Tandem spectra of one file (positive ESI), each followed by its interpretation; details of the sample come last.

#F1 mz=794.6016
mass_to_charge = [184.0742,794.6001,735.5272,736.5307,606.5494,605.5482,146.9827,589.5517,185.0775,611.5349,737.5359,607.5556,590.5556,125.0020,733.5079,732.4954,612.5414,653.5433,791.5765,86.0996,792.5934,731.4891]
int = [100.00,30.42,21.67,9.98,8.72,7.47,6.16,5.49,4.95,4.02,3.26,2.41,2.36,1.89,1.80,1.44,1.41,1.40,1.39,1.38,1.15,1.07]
annotation = ["","","","","C38H72NO4+","","","","","","","","","","","","","","","","",""]
Annotation: Tentatively the lipid PC O-38:5 (C46H84NO7P, [M+H]+). A better scan would help confirm this. Confidence 0.63. Eluted at 9.1 min.

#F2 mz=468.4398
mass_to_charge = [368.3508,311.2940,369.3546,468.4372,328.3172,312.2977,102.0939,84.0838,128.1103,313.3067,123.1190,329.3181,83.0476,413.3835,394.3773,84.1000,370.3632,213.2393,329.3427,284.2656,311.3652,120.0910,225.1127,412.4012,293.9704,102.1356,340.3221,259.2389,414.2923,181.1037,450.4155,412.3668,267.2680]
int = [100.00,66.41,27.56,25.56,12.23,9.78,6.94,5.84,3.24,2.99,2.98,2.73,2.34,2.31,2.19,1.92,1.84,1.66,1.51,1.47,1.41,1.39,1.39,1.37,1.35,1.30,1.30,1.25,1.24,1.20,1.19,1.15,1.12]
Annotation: The ion is C29H58NO3+. A better scan would help confirm this. Eluted at 9.0 min.

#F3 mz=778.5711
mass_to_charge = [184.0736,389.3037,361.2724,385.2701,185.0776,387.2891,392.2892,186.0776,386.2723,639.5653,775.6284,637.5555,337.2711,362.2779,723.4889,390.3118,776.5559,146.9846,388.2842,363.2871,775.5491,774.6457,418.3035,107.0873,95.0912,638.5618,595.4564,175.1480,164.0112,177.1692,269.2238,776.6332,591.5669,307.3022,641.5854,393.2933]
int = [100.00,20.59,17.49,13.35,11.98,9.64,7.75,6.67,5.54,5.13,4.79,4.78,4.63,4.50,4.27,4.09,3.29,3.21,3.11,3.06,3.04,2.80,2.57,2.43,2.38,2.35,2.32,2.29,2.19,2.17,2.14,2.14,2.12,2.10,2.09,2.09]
annotation = ["","","","","","C25H39O3+","","","","","","","","","","","","","","","","","","","","","","","","","","","","","",""]
Annotation: Ion formula probably C45H81NO7P+. Eluted at 9.1 min.

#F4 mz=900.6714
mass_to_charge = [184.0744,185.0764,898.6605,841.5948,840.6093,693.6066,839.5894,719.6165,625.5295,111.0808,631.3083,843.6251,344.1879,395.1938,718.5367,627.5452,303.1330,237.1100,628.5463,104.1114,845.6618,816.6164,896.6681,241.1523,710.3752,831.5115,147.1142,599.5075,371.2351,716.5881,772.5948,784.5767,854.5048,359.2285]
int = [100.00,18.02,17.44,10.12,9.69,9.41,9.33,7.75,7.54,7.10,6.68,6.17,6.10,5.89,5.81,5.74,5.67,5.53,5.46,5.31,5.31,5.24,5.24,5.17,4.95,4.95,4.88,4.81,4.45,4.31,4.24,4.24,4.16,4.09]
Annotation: Tentatively the lipid PC O-46:9 (C54H92NO7P, [M+H]+). What was isolated is the M+2 isotope of that ion. Confidence 0.61. Eluted at 9.4 min.

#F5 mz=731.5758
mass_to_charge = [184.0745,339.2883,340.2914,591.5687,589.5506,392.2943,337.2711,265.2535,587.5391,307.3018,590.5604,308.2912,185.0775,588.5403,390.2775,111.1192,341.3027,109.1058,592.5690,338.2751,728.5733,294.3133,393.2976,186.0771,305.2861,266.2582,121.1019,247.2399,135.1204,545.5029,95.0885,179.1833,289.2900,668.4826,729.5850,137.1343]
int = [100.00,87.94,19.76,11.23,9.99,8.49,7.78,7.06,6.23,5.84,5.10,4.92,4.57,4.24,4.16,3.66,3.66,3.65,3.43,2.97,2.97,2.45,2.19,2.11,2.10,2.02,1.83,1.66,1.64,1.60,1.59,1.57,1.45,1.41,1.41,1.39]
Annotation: The ion is C41H81NO7P+. What was isolated is the M+1 isotope of that ion. Eluted at 9.1 min.

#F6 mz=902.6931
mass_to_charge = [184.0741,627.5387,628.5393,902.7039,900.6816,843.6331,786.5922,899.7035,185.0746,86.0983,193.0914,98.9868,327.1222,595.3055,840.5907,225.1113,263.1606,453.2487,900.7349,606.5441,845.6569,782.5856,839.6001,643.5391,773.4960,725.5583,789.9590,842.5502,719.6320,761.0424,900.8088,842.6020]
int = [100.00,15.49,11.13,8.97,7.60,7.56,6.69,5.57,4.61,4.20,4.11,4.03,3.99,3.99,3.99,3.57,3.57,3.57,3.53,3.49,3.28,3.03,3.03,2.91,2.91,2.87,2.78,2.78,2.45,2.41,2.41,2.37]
annotation = ["","C41H71O4+","","C54H97NO7P+ precursor","","","","","","","","","","","","","","","","","","","","","","","","","","","",""]
Annotation: Ion C54H97NO7P+, likely [M+H]+ of C54H96NO7P; structure open. A better scan would help confirm this. Confidence 0.75. Eluted at 9.1 min.

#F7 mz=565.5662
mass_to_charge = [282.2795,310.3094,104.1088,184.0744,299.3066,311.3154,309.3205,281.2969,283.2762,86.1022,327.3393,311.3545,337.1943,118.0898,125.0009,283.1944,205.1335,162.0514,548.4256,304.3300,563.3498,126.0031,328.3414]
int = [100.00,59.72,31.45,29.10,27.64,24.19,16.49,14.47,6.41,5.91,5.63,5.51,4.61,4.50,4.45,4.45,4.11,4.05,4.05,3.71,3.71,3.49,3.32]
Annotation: The ion is C36H73N2O2+. A better scan would help confirm this. Eluted at 9.4 min.

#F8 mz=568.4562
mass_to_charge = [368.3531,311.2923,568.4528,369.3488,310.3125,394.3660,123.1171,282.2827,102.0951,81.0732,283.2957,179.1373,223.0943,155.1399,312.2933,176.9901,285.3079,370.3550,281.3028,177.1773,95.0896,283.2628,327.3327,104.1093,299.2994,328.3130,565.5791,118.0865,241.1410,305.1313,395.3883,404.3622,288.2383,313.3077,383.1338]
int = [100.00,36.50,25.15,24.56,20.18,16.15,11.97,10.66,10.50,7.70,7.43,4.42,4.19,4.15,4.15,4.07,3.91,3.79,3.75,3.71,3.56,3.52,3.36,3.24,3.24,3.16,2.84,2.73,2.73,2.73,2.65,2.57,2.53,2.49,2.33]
annotation = ["C23H46NO2+","","C33H62NO6+ precursor","","C20H40NO+","","C9H15+","","","","","","","","","","","","","","","","","","","","","","","","","","","",""]
Annotation: Ion C33H62NO6+, likely [M+H]+ of C33H61NO6; structure open. A better scan would help confirm this. Confidence 0.82. Eluted at 9.0 min.
Candidates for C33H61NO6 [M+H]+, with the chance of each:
- CCCCCCCCCCCCCCCCCC(=O)OCCN1C(C)(C)CC(OC(=O)CCC(=O)O)CC1(C)C (in silico) 18%
- something else 82%

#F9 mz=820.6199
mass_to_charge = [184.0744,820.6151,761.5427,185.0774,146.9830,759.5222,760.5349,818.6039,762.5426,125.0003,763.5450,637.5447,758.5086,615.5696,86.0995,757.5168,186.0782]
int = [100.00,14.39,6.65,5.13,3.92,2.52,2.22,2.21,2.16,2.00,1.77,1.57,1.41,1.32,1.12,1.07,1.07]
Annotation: Ion C48H87NO7P+, likely [M+H]+ of C48H86NO7P; structure open. A better scan would help confirm this. Confidence 0.91. Eluted at 9.0 min.

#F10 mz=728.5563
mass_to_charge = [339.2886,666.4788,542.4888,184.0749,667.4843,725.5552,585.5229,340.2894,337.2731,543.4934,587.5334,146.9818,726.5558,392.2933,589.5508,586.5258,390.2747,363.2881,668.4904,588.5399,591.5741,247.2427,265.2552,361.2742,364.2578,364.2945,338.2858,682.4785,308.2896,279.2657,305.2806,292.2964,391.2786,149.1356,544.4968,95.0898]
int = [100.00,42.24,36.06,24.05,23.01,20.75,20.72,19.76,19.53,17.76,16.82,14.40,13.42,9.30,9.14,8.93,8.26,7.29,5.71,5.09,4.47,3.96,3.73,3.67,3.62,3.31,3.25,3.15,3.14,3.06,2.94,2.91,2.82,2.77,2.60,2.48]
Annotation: The ion is C41H79NO7P+. A better scan would help confirm this. Eluted at 9.3 min.

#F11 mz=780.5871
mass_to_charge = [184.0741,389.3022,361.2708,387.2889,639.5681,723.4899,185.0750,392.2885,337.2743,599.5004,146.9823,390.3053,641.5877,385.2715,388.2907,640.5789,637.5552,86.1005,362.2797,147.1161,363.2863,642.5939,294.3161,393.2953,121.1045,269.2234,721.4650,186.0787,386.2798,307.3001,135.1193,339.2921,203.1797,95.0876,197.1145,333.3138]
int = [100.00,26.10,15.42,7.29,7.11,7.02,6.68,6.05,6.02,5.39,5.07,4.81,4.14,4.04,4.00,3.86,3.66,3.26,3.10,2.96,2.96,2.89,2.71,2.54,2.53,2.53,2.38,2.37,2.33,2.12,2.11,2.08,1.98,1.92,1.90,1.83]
annotation = ["","","","C25H39O3+","","","","","C21H37O3+","","","","C43H77O3+","C18H42O6P+","","","","","","","","","","","","","","","","","","","","","",""]
Annotation: The ion is C45H83NO7P+. A better scan would help confirm this. Confidence 0.95. Eluted at 9.2 min.

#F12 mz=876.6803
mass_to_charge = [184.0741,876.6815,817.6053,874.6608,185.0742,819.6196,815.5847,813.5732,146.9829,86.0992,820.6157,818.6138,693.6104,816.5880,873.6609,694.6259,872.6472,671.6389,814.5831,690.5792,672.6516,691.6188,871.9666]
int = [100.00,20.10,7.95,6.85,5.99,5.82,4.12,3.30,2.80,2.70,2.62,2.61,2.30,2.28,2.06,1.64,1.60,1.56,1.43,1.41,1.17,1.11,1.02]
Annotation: Tentatively the lipid PC O-44:6 (C52H94NO7P, [M+H]+). A better scan would help confirm this. Confidence 0.69. Eluted at 9.1 min.

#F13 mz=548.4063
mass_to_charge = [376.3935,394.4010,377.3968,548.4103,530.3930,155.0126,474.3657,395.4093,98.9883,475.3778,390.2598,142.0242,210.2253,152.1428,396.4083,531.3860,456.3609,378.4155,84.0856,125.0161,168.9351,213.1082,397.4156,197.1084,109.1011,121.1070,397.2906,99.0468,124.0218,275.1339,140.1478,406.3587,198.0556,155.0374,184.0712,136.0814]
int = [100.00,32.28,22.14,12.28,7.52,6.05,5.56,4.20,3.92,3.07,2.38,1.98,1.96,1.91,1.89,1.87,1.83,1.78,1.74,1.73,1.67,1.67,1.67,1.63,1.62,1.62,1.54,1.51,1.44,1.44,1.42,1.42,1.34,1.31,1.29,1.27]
annotation = ["C26H50N+","","","C29H59NO6P+ precursor","","","","","","","","","","","","","","","","","","","","","","","","","","","","","","","",""]
Annotation: Ion formula probably C29H59NO6P+. A better scan would help confirm this. Confidence 0.81. Eluted at 9.3 min.

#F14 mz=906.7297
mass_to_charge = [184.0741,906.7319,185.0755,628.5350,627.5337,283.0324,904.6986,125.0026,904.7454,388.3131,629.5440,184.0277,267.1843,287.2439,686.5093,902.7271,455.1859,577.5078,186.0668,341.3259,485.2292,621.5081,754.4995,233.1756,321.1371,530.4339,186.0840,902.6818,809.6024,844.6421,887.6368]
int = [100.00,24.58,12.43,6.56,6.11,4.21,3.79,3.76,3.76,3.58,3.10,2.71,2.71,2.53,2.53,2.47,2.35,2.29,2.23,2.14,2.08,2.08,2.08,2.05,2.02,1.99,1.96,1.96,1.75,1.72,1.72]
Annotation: Ion formula probably C54H101NO7P+. Confidence 0.60. Eluted at 9.3 min.

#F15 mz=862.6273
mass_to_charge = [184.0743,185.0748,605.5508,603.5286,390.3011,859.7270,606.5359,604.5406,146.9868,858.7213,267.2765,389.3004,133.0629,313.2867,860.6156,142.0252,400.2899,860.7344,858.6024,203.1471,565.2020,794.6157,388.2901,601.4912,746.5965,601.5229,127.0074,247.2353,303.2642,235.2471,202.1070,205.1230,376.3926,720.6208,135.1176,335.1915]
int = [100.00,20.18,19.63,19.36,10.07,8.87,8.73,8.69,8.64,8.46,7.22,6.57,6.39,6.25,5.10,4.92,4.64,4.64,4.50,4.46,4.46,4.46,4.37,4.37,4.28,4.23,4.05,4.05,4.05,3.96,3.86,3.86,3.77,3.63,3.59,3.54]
annotation = ["","","C39H73O4+","","C24H40NO3+","","","","","","","","","","","","","","","","","","","","","","","","","","","","","","",""]
Annotation: Probably PC 42:6, C50H88NO8P, as [M+H]+. A better scan would help confirm this. Confidence 0.77. Eluted at 9.3 min.

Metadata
Sample origin: Homo sapiens
MS platform: maXis
Study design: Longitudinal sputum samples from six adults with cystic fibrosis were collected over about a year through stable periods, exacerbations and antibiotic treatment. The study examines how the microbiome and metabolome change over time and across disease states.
Clinical group: cystic fibrosis
Material: sputum
Method: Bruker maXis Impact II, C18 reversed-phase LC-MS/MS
Extract: ethyl acetate and methanol
Dataset: Longitudinal CF Sputum Samples
Repository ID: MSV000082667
